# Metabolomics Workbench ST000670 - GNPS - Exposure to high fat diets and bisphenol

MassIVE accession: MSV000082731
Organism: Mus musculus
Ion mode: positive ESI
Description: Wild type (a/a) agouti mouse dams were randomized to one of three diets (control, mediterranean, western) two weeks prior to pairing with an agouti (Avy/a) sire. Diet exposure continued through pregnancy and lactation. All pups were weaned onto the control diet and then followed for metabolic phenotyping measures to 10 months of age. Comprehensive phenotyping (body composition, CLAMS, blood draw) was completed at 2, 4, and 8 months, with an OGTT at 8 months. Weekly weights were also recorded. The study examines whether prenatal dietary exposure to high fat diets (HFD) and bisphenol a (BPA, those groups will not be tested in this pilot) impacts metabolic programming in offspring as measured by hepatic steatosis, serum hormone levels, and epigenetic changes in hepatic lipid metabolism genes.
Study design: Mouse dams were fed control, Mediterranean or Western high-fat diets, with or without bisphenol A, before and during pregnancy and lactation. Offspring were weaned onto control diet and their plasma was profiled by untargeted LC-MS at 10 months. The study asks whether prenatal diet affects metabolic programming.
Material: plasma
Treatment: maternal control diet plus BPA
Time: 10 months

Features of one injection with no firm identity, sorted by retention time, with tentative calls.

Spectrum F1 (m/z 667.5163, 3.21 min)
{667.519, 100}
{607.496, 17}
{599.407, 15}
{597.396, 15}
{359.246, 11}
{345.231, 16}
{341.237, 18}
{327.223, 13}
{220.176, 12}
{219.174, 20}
Neutral losses: C2H4O2 to 607.496.

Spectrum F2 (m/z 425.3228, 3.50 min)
{425.322, 100} [C23H46NaO5+ precursor]
{403.359, 2}
{403.341, 1}
{391.283, 25}
{385.333, 13} [C23H45O4+ (loss of HNaO)]
{343.258, 1}
{279.156, 7}
{209.088, 6}
{167.031, 5}
{149.022, 17}
C23H46NaO5+; most likely C23H46O5 as [M+Na]+. No structure assigned. This ion alone may not settle the call. Estimated probability 0.82.

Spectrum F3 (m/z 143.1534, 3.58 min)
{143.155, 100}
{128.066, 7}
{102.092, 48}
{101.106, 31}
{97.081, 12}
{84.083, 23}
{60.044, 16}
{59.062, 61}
Neutral losses: C3H6 to 101.106.
